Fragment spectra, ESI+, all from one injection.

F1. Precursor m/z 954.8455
**50-100%** 937.843 [C61H111NO5+•]
**15-50%** 605.637; 653.651; 655.640 [C45H83O2+]
**4-15%** 315.223; 607.611; 608.651; 627.605; 633.687; 681.665; 919.920
Interpretation: Best ion formula, uncertain: C61H112NO6+. It comes off at 4305 s.

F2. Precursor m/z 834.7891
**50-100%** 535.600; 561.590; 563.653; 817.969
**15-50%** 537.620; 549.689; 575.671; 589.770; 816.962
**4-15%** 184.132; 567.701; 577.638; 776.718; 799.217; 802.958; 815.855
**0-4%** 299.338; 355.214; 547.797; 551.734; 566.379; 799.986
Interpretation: The ion is C53H104NO5+. This scan alone may not settle the call. It comes off at 4306 s.

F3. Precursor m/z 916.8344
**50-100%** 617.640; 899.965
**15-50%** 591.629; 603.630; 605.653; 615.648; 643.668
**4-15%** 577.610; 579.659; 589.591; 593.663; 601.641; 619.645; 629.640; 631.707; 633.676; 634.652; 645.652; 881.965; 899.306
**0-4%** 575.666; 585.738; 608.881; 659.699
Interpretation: Best ion formula, uncertain: C58H110NO6+. This scan alone may not settle the call. It comes off at 4308 s.

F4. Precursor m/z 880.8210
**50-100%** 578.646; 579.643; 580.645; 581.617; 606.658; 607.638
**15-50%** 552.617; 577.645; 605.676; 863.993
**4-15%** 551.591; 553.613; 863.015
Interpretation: Best ion formula, uncertain: C55H108NO6+. What was isolated is the M+2 isotope of that ion. It comes off at 4310 s.

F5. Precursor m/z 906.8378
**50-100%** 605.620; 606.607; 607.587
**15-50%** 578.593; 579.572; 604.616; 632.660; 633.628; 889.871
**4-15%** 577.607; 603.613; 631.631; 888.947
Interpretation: Best ion formula, uncertain: C57H110NO6+. What was isolated is the M+2 isotope of that ion. It comes off at 4311 s.

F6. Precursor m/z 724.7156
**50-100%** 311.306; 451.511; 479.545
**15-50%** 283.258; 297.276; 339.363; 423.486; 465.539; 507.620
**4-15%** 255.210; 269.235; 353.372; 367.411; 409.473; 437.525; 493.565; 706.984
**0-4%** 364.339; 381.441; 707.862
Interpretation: Best ion formula, uncertain: C46H94NO4+. It comes off at 4312 s.

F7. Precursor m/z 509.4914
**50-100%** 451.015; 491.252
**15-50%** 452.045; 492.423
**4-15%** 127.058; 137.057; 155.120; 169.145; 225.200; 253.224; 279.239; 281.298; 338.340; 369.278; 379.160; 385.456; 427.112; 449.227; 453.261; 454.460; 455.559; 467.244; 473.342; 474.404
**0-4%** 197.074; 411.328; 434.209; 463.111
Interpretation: Best ion formula, uncertain: C33H65O3+. This scan alone may not settle the call. Some main peaks are unassigned, so the spectrum may be mixed. It comes off at 4314 s.

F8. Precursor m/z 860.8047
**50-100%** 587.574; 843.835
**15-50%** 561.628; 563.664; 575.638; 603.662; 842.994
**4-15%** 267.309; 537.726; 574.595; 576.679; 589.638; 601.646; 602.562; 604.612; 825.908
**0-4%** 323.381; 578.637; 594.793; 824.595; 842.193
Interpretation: Best ion formula, uncertain: C55H106NO5+. This scan alone may not settle the call. It comes off at 4315 s.

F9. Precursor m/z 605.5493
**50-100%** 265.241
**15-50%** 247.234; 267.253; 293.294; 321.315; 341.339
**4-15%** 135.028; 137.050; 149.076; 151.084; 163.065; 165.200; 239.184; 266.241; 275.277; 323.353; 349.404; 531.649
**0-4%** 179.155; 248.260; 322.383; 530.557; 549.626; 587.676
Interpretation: The ion is C39H73O4+. This scan alone may not settle the call. It comes off at 4317 s.

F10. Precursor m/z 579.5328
**50-100%** 95.085 [C7H11+]; 579.534 [C37H71O4+ precursor]
**15-50%** 97.101 [C7H13+]; 109.101 [C8H13+]; 123.117 [C9H15+]
**4-15%** 111.117 [C8H15+]; 137.132 [C10H17+]; 151.148 [C11H19+]; 239.237 [C16H31O+]; 267.268 [C18H35O+]
**0-4%** 93.069; 96.089; 110.104; 121.101 [C9H13+]; 125.132 [C9H17+]; 135.117 [C10H15+]; 165.164 [C12H21+]; 221.226 [C16H29+]; 249.258 [C18H33+]; 265.253; 266.256; 296.331; 562.626
Interpretation: Best ion formula, uncertain: C37H71O4+. It comes off at 4318 s.

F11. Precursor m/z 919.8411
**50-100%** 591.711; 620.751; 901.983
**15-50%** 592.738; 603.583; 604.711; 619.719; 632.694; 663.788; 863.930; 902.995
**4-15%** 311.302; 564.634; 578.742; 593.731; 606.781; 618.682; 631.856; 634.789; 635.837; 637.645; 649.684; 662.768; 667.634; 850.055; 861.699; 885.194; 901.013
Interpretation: Best ion formula, uncertain: C57H111N2O6+. Another ion of the same compound would help confirm this. It comes off at 4319 s.

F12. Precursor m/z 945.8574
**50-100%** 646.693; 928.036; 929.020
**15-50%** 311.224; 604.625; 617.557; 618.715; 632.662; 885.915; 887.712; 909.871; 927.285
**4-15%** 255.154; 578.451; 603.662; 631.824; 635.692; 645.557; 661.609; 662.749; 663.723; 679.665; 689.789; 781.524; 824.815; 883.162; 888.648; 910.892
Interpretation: Best ion formula, uncertain: C59H113N2O6+. Another ion of the same compound would help confirm this. It comes off at 4324 s.

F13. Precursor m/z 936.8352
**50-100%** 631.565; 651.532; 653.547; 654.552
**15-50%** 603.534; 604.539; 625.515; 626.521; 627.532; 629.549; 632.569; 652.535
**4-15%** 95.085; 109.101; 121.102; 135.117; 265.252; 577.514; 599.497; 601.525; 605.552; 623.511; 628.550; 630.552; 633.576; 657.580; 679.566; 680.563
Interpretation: Best ion formula, uncertain: C61H110NO5+. It comes off at 4324 s.

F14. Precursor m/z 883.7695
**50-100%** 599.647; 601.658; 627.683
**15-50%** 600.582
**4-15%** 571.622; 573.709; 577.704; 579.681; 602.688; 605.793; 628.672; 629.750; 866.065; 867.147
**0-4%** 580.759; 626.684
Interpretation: The ion is C55H104NaO6+. This scan alone may not settle the call. It comes off at 4326 s.

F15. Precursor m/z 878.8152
**50-100%** 577.666 [C41H85+]; 579.657; 605.661 [C42H85O+]
**4-15%** 551.639; 607.700; 861.924
**0-4%** 549.610; 578.771
Interpretation: Best ion formula, uncertain: C55H108NO6+. This scan alone may not settle the call. It comes off at 4330 s.

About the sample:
Sample origin: Homo sapiens
Acquired on: LTQ Orbitrap Velos
Sample metadata: method: lipidomics, positive mode; treatment: MERS-CoV delta4b mutant infection; time: 18 hours; material: Calu-3 2B4 cells
Title: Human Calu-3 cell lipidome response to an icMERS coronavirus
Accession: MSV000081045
